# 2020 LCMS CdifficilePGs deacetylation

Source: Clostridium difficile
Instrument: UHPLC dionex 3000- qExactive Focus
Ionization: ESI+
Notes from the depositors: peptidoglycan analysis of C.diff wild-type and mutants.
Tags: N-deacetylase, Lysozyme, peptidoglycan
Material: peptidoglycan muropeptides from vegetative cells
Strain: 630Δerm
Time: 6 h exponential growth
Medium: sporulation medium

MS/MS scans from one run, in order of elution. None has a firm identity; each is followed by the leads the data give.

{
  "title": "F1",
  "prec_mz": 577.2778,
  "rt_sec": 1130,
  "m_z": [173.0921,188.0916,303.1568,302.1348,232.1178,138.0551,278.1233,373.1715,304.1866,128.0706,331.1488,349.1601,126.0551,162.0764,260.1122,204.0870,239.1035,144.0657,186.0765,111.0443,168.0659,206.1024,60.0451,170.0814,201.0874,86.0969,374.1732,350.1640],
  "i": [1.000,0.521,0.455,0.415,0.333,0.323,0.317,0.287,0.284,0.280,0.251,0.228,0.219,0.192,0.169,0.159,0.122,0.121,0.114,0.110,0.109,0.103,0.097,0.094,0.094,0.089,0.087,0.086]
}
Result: By mass alone: 173.0921 C7H13N2O3+, 168.0659 C8H10NO3+, 144.0657 C6H10NO3+, 138.0551 C7H8NO2+, 126.0551 C6H8NO2+, 111.0443 C6H7O2+, 86.0969 C5H12N+, 60.0451 C2H6NO+.

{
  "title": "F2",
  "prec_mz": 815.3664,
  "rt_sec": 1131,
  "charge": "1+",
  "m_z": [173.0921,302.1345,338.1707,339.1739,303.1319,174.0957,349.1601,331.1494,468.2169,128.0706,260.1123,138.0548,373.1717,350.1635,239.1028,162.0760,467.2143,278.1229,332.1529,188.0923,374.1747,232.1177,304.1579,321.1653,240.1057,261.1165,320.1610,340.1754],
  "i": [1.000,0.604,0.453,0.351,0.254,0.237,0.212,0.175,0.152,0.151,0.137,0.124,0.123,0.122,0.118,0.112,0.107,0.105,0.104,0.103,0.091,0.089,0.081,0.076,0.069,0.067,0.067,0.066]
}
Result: By mass alone: 173.0921 C7H13N2O3+.

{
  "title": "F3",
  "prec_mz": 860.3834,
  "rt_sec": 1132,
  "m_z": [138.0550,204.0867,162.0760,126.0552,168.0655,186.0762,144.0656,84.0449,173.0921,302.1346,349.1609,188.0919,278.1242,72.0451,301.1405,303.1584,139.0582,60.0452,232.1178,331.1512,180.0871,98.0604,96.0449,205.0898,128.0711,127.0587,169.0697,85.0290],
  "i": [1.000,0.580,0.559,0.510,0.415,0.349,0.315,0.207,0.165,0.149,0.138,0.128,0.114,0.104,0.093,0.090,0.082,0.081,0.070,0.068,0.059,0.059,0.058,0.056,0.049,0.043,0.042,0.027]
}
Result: By mass alone: 173.0921 C7H13N2O3+, 144.0656 C6H10NO3+, 138.0550 C7H8NO2+, 126.0552 C6H8NO2+, 98.0604 C5H8NO+, 96.0449 C5H6NO+, 84.0449 C4H6NO+, 72.0451 C3H6NO+, 60.0452 C2H6NO+. Possible markers: 84.0449 (glutamate or glutamine fragment).

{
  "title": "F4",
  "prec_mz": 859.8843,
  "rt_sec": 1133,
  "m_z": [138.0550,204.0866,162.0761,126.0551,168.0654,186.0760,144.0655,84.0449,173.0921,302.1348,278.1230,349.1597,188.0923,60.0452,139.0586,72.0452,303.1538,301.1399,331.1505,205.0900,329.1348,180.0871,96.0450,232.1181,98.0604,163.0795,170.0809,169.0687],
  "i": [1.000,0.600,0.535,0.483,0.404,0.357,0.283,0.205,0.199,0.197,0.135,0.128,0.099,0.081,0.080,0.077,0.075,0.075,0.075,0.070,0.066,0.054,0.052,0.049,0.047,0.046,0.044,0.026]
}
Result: By mass alone: 173.0921 C7H13N2O3+, 144.0655 C6H10NO3+, 138.0550 C7H8NO2+, 126.0551 C6H8NO2+, 96.0450 C5H6NO+, 84.0449 C4H6NO+, 72.0452 C3H6NO+, 60.0452 C2H6NO+. Possible markers: 84.0449 (glutamate or glutamine fragment).

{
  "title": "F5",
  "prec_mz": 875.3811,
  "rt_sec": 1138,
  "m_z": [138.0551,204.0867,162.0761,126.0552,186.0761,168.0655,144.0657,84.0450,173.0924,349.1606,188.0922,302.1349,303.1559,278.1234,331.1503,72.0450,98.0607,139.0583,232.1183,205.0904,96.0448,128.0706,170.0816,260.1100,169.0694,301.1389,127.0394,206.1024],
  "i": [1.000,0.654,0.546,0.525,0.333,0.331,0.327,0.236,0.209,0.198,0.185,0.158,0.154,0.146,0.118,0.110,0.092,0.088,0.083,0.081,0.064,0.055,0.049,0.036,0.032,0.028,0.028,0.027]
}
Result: By mass alone: 173.0924 C7H13N2O3+, 144.0657 C6H10NO3+, 138.0551 C7H8NO2+, 126.0552 C6H8NO2+, 98.0607 C5H8NO+, 96.0448 C5H6NO+, 84.0450 C4H6NO+, 72.0450 C3H6NO+. Possible markers: 84.0450 (glutamate or glutamine fragment).

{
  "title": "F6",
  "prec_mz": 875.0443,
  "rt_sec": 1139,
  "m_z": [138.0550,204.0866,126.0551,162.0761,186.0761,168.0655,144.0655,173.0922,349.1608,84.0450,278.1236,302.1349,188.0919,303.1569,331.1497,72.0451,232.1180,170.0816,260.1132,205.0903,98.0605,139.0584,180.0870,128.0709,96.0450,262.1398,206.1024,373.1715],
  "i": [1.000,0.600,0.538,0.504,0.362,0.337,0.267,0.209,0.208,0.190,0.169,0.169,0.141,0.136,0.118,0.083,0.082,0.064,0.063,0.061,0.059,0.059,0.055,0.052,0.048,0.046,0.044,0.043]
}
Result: By mass alone: 173.0922 C7H13N2O3+, 170.0816 C8H12NO3+, 144.0655 C6H10NO3+, 138.0550 C7H8NO2+, 128.0709 C6H10NO2+, 126.0551 C6H8NO2+, 98.0605 C5H8NO+, 84.0450 C4H6NO+, 72.0451 C3H6NO+. Possible markers: 84.0450 (glutamate or glutamine fragment).

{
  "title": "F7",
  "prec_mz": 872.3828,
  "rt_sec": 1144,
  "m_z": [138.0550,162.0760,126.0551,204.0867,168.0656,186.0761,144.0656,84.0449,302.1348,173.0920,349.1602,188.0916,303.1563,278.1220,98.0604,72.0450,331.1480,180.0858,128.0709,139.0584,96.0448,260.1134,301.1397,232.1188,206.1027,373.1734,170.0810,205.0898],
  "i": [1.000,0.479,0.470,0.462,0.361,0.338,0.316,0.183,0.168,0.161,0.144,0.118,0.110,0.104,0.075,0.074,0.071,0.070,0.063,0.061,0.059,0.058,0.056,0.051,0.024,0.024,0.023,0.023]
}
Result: By mass alone: 173.0920 C7H13N2O3+, 144.0656 C6H10NO3+, 128.0709 C6H10NO2+, 126.0551 C6H8NO2+, 98.0604 C5H8NO+, 96.0448 C5H6NO+, 84.0449 C4H6NO+, 72.0450 C3H6NO+. Possible markers: 84.0449 (glutamate or glutamine fragment).

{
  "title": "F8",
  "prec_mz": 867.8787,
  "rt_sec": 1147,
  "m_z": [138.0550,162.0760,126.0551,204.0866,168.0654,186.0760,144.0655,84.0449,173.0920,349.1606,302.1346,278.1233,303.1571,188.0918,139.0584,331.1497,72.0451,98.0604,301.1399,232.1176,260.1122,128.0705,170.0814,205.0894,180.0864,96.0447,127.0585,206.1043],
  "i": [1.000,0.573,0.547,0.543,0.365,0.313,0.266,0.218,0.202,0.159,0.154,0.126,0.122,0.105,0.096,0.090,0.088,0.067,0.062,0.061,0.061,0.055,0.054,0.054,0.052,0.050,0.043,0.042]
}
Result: By mass alone: 173.0920 C7H13N2O3+, 170.0814 C8H12NO3+, 144.0655 C6H10NO3+, 126.0551 C6H8NO2+, 98.0604 C5H8NO+, 96.0447 C5H6NO+, 84.0449 C4H6NO+, 72.0451 C3H6NO+. Possible markers: 84.0449 (glutamate or glutamine fragment).
